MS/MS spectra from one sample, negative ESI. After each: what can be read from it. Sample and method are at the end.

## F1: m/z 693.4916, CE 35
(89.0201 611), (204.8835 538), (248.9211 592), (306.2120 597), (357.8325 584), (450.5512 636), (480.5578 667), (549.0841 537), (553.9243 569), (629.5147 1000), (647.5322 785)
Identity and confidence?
Ion formula probably C38H68F3O7-. Another ion of the same compound would help confirm this. Much of the strong signal is not assigned to this ion. RT 3.8 min.

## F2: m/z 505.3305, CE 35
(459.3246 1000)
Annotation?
Ion formula probably C33H45O4-. Confidence 0.53. RT 3.8 min.
Peaks:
  459.3246 C32H43O2- (CH2O2 lost)

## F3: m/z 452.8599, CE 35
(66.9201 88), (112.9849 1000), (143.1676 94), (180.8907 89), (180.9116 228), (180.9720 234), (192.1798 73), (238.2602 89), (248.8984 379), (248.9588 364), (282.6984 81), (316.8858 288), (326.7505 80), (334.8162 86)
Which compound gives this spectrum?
Reads as inorganic or metal-containing ion. Confidence 0.80. The spectrum may be mixed. RT 3.7 min.

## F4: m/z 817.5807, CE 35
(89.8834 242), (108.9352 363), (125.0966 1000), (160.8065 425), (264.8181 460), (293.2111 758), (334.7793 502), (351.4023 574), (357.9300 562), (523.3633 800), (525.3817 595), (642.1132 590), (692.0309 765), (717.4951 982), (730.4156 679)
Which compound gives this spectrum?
Composition C48H81O10-; not identified further. A better scan would help confirm this. RT 3.7 min.

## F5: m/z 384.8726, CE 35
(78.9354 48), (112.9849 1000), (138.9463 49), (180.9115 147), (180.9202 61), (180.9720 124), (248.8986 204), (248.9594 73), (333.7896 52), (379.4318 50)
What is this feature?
Reads as inorganic or metal-containing ion. Confidence 0.80. The spectrum may be mixed. RT 3.7 min.

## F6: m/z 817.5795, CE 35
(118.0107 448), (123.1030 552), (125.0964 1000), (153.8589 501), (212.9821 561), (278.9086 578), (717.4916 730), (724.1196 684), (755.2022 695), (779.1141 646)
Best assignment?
Composition C48H81O10-; not identified further. A better scan would help confirm this. Much of the strong signal is not assigned to this ion. RT 3.8 min.

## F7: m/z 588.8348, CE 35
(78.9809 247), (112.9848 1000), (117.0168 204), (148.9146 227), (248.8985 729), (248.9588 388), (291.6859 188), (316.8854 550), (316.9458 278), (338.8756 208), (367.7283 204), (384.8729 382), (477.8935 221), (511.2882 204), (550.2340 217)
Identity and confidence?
Reads as inorganic or metal-containing ion. Confidence 0.80. The spectrum may be mixed. RT 3.8 min.

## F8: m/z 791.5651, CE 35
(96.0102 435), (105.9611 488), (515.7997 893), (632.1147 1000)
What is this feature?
Composition C46H79O10-; not identified further. A better scan would help confirm this. Much of the strong signal is not assigned to this ion. RT 3.8 min.

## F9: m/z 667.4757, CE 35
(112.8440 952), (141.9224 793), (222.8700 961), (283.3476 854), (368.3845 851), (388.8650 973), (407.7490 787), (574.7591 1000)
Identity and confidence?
Ion formula probably C36H66F3O7-. Another ion of the same compound would help confirm this. Much of the strong signal is not assigned to this ion. RT 3.7 min.

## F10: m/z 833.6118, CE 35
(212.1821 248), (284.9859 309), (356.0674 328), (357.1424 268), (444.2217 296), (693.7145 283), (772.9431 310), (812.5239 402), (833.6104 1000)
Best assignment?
Composition C49H85O10-; not identified further. A better scan would help confirm this. Much of the strong signal is not assigned to this ion. RT 3.8 min.

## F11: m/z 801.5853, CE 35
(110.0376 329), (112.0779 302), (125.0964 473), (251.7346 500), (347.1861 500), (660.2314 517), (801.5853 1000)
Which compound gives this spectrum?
Ion formula probably C48H81O9-. A better scan would help confirm this. RT 3.7 min.

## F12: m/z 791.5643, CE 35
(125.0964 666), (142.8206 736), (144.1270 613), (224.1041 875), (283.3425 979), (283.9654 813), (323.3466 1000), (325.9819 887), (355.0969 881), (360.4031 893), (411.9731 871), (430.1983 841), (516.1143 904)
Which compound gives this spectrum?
Composition C46H79O10-; not identified further. A better scan would help confirm this. Much of the strong signal is not assigned to this ion. RT 3.7 min.

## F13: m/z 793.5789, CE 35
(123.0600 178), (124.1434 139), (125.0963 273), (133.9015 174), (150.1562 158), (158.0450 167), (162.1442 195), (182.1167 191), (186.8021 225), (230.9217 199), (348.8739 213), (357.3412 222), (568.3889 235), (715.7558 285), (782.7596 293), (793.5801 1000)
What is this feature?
Ion formula probably C46H81O10-. A better scan would help confirm this. Much of the strong signal is not assigned to this ion. RT 3.7 min.

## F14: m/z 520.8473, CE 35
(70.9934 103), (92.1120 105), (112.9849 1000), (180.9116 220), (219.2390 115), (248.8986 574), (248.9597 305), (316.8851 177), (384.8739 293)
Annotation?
Reads as inorganic or metal-containing ion. Confidence 0.80. The spectrum may be mixed. RT 3.7 min.

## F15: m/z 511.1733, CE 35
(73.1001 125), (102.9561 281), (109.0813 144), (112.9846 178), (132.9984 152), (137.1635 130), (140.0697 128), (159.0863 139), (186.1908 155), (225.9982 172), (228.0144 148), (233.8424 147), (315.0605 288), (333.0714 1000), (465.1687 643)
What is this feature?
Formula candidates: C27H31N2O4S2- 0.34. Neutral losses: CH2O2 to 465.1687. RT 3.7 min.

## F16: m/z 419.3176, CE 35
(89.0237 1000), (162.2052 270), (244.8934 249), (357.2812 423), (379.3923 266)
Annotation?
Formula candidates: C26H43O4- 0.33. RT 3.8 min.

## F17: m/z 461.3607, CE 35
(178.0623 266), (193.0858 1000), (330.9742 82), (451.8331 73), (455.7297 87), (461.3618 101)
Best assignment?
Formula candidates: C29H49O4- 0.36. RT 3.7 min.

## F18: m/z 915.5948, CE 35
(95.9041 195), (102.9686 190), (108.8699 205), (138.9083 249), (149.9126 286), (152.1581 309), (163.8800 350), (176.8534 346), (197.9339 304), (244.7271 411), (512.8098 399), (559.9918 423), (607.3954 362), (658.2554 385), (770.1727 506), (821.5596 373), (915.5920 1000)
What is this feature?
Ion formula probably C56H83O10-. Another ion of the same compound would help confirm this. Much of the strong signal is not assigned to this ion. RT 3.8 min.

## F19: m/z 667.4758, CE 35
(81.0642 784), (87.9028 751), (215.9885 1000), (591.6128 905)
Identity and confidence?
Ion formula probably C36H66F3O7-. Another ion of the same compound would help confirm this. Much of the strong signal is not assigned to this ion. RT 3.7 min.

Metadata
Species: Homo sapiens
Acquired on: Obitrap ID-X Tribrid
Material: tibial bone
Time: 2-10 days (fresh, pre-placement)
Decomposition stage: Fresh
Clinical group: deceased body donor
Method: HILIC, negative ESI, metabolomics
Data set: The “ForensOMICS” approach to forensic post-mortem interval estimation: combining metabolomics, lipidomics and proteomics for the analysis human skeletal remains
